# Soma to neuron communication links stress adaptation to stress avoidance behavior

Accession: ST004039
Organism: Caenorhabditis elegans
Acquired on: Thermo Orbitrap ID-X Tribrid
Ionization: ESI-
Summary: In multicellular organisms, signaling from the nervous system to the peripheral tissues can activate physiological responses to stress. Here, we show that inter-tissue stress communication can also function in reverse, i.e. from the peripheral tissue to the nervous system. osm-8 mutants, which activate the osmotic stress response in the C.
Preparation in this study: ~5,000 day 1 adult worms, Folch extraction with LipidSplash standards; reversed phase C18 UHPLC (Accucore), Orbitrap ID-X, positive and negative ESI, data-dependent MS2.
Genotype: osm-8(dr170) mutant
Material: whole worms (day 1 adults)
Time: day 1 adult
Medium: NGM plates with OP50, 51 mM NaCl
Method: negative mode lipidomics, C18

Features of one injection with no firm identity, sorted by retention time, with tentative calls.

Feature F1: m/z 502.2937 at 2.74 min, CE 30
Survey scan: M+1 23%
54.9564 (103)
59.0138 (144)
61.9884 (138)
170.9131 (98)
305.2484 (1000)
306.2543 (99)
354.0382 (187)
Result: Tentative composition C25H45NO7P-. Confidence 0.76.
Annotated peaks: 305.2484 C20H33O2- | 59.0138 C2H3O2-

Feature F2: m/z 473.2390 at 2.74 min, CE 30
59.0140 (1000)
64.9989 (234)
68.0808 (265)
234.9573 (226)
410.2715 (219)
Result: Tentative composition C23H37O10-. This ion alone may not settle the call. Confidence 0.72. The spectrum may be mixed.
Annotated peaks: 59.0140 C2H3O2-

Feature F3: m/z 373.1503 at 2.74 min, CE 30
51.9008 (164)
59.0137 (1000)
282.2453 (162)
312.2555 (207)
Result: Tentative composition C17H25O9-. Confidence 0.87. The spectrum may be mixed.
Annotated peaks: 59.0137 C2H3O2-

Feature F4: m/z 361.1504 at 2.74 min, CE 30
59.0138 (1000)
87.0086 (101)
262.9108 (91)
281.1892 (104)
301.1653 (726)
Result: Tentative composition C16H25O9-. This ion alone may not settle the call. Confidence 0.59. The spectrum may be mixed.
Annotated peaks: 87.0086 C3H3O3- | 59.0138 C2H3O2-

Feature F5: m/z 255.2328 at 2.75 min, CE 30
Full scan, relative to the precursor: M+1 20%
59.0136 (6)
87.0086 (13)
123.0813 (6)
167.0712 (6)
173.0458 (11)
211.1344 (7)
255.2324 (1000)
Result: Likely formula C16H32O2 ([M-H]-, ion C16H31O2-).

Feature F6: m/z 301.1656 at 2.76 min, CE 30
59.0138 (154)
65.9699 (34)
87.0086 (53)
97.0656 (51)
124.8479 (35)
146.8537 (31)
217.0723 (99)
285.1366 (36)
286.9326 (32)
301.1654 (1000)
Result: The ion is C15H25O6-. A better scan would help confirm this. Confidence 0.98. The spectrum may be mixed.
Annotated peaks: 301.1654 C15H25O6- (precursor) | 217.0723 C9H13O6- | 97.0656 C6H9O- | 87.0086 C3H3O3- | 59.0138 C2H3O2-

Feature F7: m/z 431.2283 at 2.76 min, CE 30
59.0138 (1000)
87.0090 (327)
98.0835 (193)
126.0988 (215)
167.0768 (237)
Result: The ion is C21H35O9-. A better scan would help confirm this. Confidence 0.95. The spectrum may be mixed.
Annotated peaks: 87.0090 C3H3O3- | 59.0138 C2H3O2-

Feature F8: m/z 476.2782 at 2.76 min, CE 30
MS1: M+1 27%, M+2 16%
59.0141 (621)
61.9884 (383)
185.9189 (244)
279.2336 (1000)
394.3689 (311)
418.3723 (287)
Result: Tentative composition C23H43NO7P-. Confidence 0.52.
Annotated peaks: 279.2336 C18H31O2- | 59.0141 C2H3O2-

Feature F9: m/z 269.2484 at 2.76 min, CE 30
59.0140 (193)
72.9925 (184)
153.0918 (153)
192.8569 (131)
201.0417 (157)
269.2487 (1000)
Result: Tentative composition C17H33O2-. The spectrum may be mixed.

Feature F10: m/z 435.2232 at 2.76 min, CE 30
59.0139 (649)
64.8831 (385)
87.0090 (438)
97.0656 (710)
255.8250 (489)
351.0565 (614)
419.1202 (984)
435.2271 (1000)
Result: Tentative composition C20H35O10-. A better scan would help confirm this. The spectrum may be mixed.

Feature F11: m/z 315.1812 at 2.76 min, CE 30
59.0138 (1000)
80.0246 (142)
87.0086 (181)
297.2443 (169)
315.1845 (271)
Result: Tentative composition C16H27O6-. Confidence 0.65. The spectrum may be mixed.
Annotated peaks: 315.1845 C16H27O6- (precursor) | 87.0086 C3H3O3- | 59.0138 C2H3O2-

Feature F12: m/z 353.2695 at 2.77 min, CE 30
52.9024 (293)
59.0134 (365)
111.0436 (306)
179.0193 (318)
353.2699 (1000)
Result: The ion is C21H37O4-. The spectrum may be mixed.

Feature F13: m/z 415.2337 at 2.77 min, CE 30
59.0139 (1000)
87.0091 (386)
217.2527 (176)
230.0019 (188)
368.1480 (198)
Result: Tentative composition C21H35O8-. Confidence 0.73. The spectrum may be mixed.
Annotated peaks: 87.0091 C3H3O3- | 59.0139 C2H3O2-

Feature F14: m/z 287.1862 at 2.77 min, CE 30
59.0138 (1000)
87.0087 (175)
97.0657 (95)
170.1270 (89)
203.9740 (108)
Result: The ion is C15H27O5-. A better scan would help confirm this. Confidence 0.93. The spectrum may be mixed.
Annotated peaks: 97.0657 C6H9O- | 87.0087 C3H3O3- | 59.0138 C2H3O2-

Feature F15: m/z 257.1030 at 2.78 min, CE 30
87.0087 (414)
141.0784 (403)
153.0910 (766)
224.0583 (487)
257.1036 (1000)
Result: The ion is C12H17O6-. A better scan would help confirm this. The spectrum may be mixed.

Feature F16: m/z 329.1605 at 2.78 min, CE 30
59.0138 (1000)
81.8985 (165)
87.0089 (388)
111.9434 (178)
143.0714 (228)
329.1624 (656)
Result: Tentative composition C16H25O7-. A better scan would help confirm this. Confidence 0.88. The spectrum may be mixed.
Annotated peaks: 329.1624 C16H25O7- (precursor) | 143.0714 C7H11O3- | 87.0089 C3H3O3- | 59.0138 C2H3O2-
